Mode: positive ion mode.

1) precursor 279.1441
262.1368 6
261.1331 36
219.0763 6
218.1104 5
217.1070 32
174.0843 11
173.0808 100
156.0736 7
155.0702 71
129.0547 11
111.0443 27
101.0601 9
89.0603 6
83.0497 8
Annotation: Tentatively O=C(CCCCC(=O)OCCOCCO)OCCO or a related isomer (C12H22O7, [M+H]+). Likely class: Fatty Acyls. (p = 0.52). RT 2.1 min.
Assigned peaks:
  m/z 83.0497 C5H7O+
  m/z 89.0603 C4H9O2+
  m/z 101.0601 C5H9O2+
  m/z 111.0443 C6H7O2+
  m/z 129.0547 C6H9O3+
  m/z 173.0808 C8H13O4+
  m/z 217.1070 C10H17O5+ (C2H6O2 lost)
  m/z 261.1331 C12H21O6+ (H2O lost)
Chance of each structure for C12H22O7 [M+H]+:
  0.27 O=C(CCCCC(=O)OCCOCCO)OCCO
  0.03 6-[2-[2-(2-hydroxyethoxy)ethoxy]ethoxy]-6-oxohexanoic acid, O=C(O)CCCCC(=O)OCCOCCOCCO
  0.70 none of these

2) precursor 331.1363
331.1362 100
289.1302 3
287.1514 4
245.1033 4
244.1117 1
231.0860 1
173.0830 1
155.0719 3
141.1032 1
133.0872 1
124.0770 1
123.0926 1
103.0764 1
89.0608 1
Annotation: Ion C13H24NaO8+, likely [M+Na]+ of C13H24O8; structure open. This ion alone may not settle the call. (p = 0.86). RT 2.0 min.
Assigned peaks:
  m/z 89.0608 C4H9O2+
  m/z 103.0764 C5H11O2+
  m/z 245.1033 C11H17O6+ (C2H7NaO2 lost)
  m/z 289.1302 C13H21O7+ (H3NaO lost)
  m/z 331.1362 C13H24NaO8+ (precursor)

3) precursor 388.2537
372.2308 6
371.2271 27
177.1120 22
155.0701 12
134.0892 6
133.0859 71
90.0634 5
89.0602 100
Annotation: Likely Octaethylene glycol, OCCOCCOCCOCCOCCOCCOCCOCCO (C16H34O9, [M+NH4]+). (p = 0.89). RT 2.0 min.
Assigned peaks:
  m/z 89.0602 C4H9O2+ (piece *CCOCCO)
  m/z 177.1120 C8H17O4+ (piece *CCOCCOCCOCCO)
  m/z 371.2271 C16H35O9+ (NH3 lost)
Chance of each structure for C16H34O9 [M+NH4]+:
  0.89 Octaethylene glycol, OCCOCCOCCOCCOCCOCCOCCOCCO
  0.11 none of these

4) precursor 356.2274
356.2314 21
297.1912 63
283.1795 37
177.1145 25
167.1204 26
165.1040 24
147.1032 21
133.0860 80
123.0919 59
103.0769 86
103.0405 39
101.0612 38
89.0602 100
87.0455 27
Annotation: Best ion formula, uncertain: C15H34NO8+. The call may need more than this one scan. (p = 0.56). RT 2.0 min.
Assigned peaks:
  m/z 87.0455 C4H7O2+
  m/z 89.0602 C4H9O2+
  m/z 101.0612 C5H9O2+
  m/z 103.0405 C4H7O3+
  m/z 147.1032 C7H15O3+
  m/z 177.1145 C11H15NO+•
  m/z 283.1795 C15H25NO4+•
  m/z 297.1912 C13H29O7+ (C2H5NO lost)
  m/z 356.2314 C15H34NO8+ (precursor)

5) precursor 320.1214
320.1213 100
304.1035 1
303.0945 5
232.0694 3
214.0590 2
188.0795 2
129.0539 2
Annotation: Ion C13H19N3NaO5+, likely [M+Na]+ of C13H19N3O5; structure open. (p = 0.87). RT 2.2 min.
Assigned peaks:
  m/z 188.0795 C8H11N3NaO+
  m/z 214.0590 C9H9N3NaO2+
  m/z 232.0694 C9H11N3NaO3+ (C4H8O2 lost)
  m/z 303.0945 C13H16N2NaO5+ (NH3 lost)
  m/z 304.1035 C13H17N2NaO5+•
  m/z 320.1213 C13H19N3NaO5+ (precursor)

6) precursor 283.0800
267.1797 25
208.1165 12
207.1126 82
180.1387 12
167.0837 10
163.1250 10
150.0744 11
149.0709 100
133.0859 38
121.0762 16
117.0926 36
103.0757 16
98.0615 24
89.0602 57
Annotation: Small ions: 121.0762 C7H9N2+, 98.0615 C5H8NO+, 89.0602 C4H9O2+. Possible markers: 89.0602 (polyethylene glycol unit). RT 2.2 min.

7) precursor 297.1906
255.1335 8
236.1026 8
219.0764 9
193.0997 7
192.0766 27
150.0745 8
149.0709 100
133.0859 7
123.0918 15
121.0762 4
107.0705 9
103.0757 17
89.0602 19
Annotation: Ion formula C13H29O7+; adduct and structure open. A better scan would help confirm this. Much of the strong signal is not assigned to this ion. RT 2.2 min.

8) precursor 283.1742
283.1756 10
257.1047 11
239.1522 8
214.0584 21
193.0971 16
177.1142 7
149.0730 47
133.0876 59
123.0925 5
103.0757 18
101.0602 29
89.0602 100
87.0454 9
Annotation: Tentatively Hexaethylene glycol, OCCOCCOCCOCCOCCOCCO (C12H26O7, [M+H]+). RT 2.0 min.

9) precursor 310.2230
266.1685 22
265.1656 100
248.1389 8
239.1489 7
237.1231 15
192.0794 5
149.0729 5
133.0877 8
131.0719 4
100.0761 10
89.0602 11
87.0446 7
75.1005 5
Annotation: Precursor loses C2H7N to 265.1656. Small ions: 89.0602 C4H9O2+, 87.0446 C4H7O2+. Formula candidates: C14H32NO6+ 0.35. RT 2.2 min.

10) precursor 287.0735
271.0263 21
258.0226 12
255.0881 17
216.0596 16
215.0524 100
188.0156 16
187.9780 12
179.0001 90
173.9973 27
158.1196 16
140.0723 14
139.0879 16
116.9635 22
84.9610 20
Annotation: Probably not a sample metabolite as such: iron adduct ion, FeC15H19O2+. (p = 0.75). RT 2.0 min.

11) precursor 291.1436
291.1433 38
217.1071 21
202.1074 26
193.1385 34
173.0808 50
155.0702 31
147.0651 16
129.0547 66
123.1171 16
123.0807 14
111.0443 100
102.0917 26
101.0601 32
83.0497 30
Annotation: Ion C13H23O7+, likely [M+H]+ of C13H22O7; structure open. (p = 0.73). RT 2.0 min.
Assigned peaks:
  m/z 83.0497 C5H7O+
  m/z 101.0601 C5H9O2+
  m/z 111.0443 C6H7O2+
  m/z 123.0807 C8H11O+
  m/z 123.1171 C9H15+
  m/z 129.0547 C6H9O3+
  m/z 147.0651 C6H11O4+
  m/z 173.0808 C8H13O4+
  m/z 217.1071 C10H17O5+ (C3H6O2 lost)
  m/z 291.1433 C13H23O7+ (precursor)

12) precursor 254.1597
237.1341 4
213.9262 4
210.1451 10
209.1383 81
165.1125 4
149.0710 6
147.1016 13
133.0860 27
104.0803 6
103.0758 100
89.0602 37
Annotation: Tentatively 2-[2-[2-(2-methoxyethoxy)ethoxy]ethoxy]ethyl formate, COCCOCCOCCOCCOC=O or a related isomer (C10H20O6, [M+NH4]+). Likely class: Carboxylic acids and derivatives. (p = 0.51). RT 2.0 min.
Assigned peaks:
  m/z 89.0602 C4H9O2+
  m/z 103.0758 C5H11O2+
  m/z 147.1016 C7H15O3+
  m/z 165.1125 C7H17O4+ (C3H7NO2 lost)
  m/z 209.1383 C9H21O5+ (CH3NO lost)
  m/z 237.1341 C10H21O6+ (NH3 lost)
Chance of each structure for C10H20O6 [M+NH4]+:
  0.35 2-[2-[2-(2-methoxyethoxy)ethoxy]ethoxy]ethyl formate, COCCOCCOCCOCCOC=O
  0.65 none of these

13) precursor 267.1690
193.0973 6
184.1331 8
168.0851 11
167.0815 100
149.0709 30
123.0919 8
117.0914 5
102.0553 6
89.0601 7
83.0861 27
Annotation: Best ion formula, uncertain: C14H23N2O3+. (p = 0.86). RT 2.2 min.
Assigned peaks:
  m/z 83.0861 C6H11+
  m/z 102.0553 C4H8NO2+
  m/z 117.0914 C6H13O2+
  m/z 123.0919 C7H11N2+
  m/z 149.0709 C8H9N2O+
  m/z 167.0815 C8H11N2O2+
  m/z 184.1331 C10H18NO2+ (C4H5NO lost)
  m/z 193.0973 C10H13N2O2+ (C4H10O lost)

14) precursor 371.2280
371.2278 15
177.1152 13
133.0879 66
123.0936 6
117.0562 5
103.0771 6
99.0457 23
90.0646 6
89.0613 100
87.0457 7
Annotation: Ion formula C16H35O9+; adduct and structure open. This ion alone may not settle the call. Much of the strong signal is not assigned to this ion. RT 2.1 min.

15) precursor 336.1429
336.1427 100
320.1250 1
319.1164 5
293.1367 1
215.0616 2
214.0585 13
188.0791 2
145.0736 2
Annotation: Ion C16H19N5NaO2+, likely [M+Na]+ of C16H19N5O2; structure open. (p = 0.82). RT 2.2 min.
Assigned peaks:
  m/z 188.0791 C8H11N3NaO+
  m/z 214.0585 C9H9N3NaO2+
  m/z 293.1367 C15H18N4NaO+ (HNCO lost)
  m/z 319.1164 C16H16N4NaO2+ (NH3 lost)
  m/z 336.1427 C16H19N5NaO2+ (precursor)

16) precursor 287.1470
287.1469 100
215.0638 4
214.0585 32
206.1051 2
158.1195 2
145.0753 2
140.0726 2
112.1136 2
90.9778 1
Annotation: Best ion formula, uncertain: C13H20N4NaO2+. This ion alone may not settle the call. (p = 0.70). RT 2.2 min.
Assigned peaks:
  m/z 112.1136 C7H14N+
  m/z 145.0753 C9H9N2+
  m/z 214.0585 C9H9N3NaO2+ (C4H11N lost)
  m/z 287.1469 C13H20N4NaO2+ (precursor)

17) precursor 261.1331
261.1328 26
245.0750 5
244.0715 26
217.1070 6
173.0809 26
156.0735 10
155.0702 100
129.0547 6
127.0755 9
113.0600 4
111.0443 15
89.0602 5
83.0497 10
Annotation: Best ion formula, uncertain: C12H21O6+. (p = 0.60). RT 2.2 min.
Assigned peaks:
  m/z 83.0497 C5H7O+
  m/z 89.0602 C4H9O2+
  m/z 111.0443 C6H7O2+
  m/z 113.0600 C6H9O2+
  m/z 127.0755 C7H11O2+
  m/z 129.0547 C6H9O3+
  m/z 173.0809 C8H13O4+ (C4H8O2 lost)
  m/z 217.1070 C10H17O5+ (C2H4O lost)
  m/z 261.1328 C12H21O6+ (precursor)
Chance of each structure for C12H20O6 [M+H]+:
  0.48 1,4,7,10-tetraoxacyclohexadecane-11,16-dione, O=C1CCCCC(=O)OCCOCCOCCO1
  0.52 none of these

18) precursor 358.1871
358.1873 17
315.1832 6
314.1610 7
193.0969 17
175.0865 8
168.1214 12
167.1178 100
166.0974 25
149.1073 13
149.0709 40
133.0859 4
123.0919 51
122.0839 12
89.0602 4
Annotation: Ion C18H24N5O3+, likely [M+H]+ of C18H23N5O3; structure open. (p = 0.87). RT 2.1 min.
Assigned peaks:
  m/z 122.0839 C7H10N2+•
  m/z 123.0919 C7H11N2+
  m/z 149.0709 C8H9N2O+
  m/z 149.1073 C9H13N2+
  m/z 166.0974 C8H12N3O+
  m/z 167.1178 C9H15N2O+
  m/z 175.0865 C10H11N2O+
  m/z 193.0969 C10H13N2O2+
  m/z 314.1610 C16H20N5O2+ (C2H4O lost)
  m/z 315.1832 C17H23N4O2+ (HNCO lost)
  m/z 358.1873 C18H24N5O3+ (precursor)

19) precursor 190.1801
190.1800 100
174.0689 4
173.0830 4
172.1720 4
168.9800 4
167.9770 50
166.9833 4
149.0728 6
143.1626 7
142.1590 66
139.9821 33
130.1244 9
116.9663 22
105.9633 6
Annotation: Ion C10H24NO2+, likely [M+H]+ of C10H23NO2; structure open. RT 2.0 min.

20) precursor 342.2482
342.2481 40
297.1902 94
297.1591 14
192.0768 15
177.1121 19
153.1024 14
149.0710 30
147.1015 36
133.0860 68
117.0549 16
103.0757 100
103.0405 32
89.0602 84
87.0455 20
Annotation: Ion C15H36NO7+, likely [M+NH4]+ of C15H32O7; structure open. A better scan would help confirm this. (p = 0.76). RT 2.1 min.
Assigned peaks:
  m/z 87.0455 C4H7O2+
  m/z 89.0602 C4H9O2+
  m/z 103.0405 C4H7O3+
  m/z 103.0757 C5H11O2+
  m/z 117.0549 C5H9O3+
  m/z 147.1015 C7H15O3+
  m/z 177.1121 C8H17O4+
  m/z 297.1902 C13H29O7+ (C2H7N lost)
  m/z 342.2481 C15H36NO7+ (precursor)

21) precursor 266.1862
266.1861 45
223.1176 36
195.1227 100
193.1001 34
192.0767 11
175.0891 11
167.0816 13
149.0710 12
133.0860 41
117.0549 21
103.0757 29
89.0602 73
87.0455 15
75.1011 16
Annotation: Ion formula C14H24N3O2+; adduct and structure open. A better scan would help confirm this. Much of the strong signal is not assigned to this ion. RT 2.0 min.

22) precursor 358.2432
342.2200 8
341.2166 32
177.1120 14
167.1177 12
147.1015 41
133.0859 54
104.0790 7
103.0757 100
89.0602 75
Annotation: Likely COCCOCCOCCOCCOCCOCCOCCO (C15H32O8, [M+NH4]+). (p = 0.76). RT 2.2 min.
Assigned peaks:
  m/z 89.0602 C4H9O2+
  m/z 103.0757 C5H11O2+ (piece *CCOCCOC)
  m/z 147.1015 C7H15O3+ (piece *CCOCCOCCOC)
  m/z 177.1120 C8H17O4+
  m/z 341.2166 C15H33O8+ (NH3 lost)
Chance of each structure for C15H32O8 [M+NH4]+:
  0.76 COCCOCCOCCOCCOCCOCCOCCO
  0.24 none of these

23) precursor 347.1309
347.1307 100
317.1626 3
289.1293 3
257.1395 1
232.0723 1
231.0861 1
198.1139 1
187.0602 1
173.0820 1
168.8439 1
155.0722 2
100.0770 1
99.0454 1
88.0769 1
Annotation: Best ion formula, uncertain: C13H24NaO9+. This ion alone may not settle the call. RT 2.2 min.

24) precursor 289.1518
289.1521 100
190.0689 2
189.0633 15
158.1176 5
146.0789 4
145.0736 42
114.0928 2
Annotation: Best ion formula, uncertain: C14H22N2NaO3+. (p = 0.69). RT 2.1 min.
Assigned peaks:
  m/z 114.0928 C6H12NO+
  m/z 145.0736 C7H10N2Na+
  m/z 158.1176 C8H16NO2+
  m/z 189.0633 C8H10N2NaO2+
  m/z 289.1521 C14H22N2NaO3+ (precursor)

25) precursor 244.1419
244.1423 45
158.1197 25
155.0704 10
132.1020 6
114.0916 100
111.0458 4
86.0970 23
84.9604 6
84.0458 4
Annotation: Ion C12H19N3NaO+, likely [M+Na]+ of C12H19N3O; structure open. This ion alone may not settle the call. (p = 0.89). RT 2.0 min.
Assigned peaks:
  m/z 84.0458 C4H6NO+
  m/z 86.0970 C5H12N+
  m/z 114.0916 C6H12NO+
  m/z 244.1423 C12H19N3NaO+ (precursor)

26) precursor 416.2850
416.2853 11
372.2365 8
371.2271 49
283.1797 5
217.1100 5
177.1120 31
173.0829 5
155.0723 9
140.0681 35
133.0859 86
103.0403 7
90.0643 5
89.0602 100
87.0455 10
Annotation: Ion C18H42NO9+, likely [M+NH4]+ of C18H38O9; structure open. Likely class: Organooxygen compounds. A better scan would help confirm this. (p = 0.77). RT 2.1 min.
Assigned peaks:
  m/z 87.0455 C4H7O2+
  m/z 89.0602 C4H9O2+
  m/z 103.0403 C4H7O3+
  m/z 177.1120 C8H17O4+
  m/z 371.2271 C16H35O9+ (C2H7N lost)
  m/z 416.2853 C18H42NO9+ (precursor)
Chance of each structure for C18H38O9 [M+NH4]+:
  0.30 3,6,9,12,15,18,21,24-octaoxahexacosan-1-ol, CCOCCOCCOCCOCCOCCOCCOCCOCCO
  0.70 none of these

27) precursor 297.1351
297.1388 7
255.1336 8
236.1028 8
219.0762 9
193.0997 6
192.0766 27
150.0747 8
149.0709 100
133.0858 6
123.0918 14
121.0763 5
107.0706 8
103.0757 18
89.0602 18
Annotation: Best ion formula, uncertain: C16H17N4O2+. This ion alone may not settle the call. (p = 0.69). RT 2.2 min.
Assigned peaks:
  m/z 103.0757 C5H11O2+
  m/z 121.0763 C7H9N2+
  m/z 123.0918 C7H11N2+
  m/z 149.0709 C8H9N2O+
  m/z 192.0766 C9H10N3O2+
  m/z 297.1388 C16H17N4O2+ (precursor)

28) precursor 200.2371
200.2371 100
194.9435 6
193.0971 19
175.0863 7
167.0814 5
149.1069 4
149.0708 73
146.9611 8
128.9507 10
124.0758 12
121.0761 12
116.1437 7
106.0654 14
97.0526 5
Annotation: Best ion formula, uncertain: C13H30N+. A better scan would help confirm this. Much of the strong signal is not assigned to this ion. RT 2.2 min.

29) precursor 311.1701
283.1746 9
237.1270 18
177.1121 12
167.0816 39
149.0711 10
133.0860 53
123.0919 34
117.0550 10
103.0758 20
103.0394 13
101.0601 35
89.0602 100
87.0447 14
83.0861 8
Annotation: Best ion formula, uncertain: C13H27O8+. (p = 0.69). RT 2.0 min.
Assigned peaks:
  m/z 83.0861 C6H11+
  m/z 87.0447 C4H7O2+
  m/z 89.0602 C4H9O2+
  m/z 101.0601 C5H9O2+
  m/z 103.0394 C4H7O3+
  m/z 103.0758 C5H11O2+
  m/z 117.0550 C5H9O3+
  m/z 177.1121 C8H17O4+
  m/z 283.1746 C12H27O7+ (CO lost)

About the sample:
Source: Homo sapiens
MS platform: Q Exactive
Preparation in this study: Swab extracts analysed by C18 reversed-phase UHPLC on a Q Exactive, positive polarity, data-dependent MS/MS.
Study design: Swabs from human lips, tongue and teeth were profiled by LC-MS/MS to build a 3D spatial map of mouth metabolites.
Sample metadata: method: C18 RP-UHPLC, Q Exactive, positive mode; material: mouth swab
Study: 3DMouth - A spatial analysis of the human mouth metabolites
Keywords: Human, Swab, Mouth, Teeth
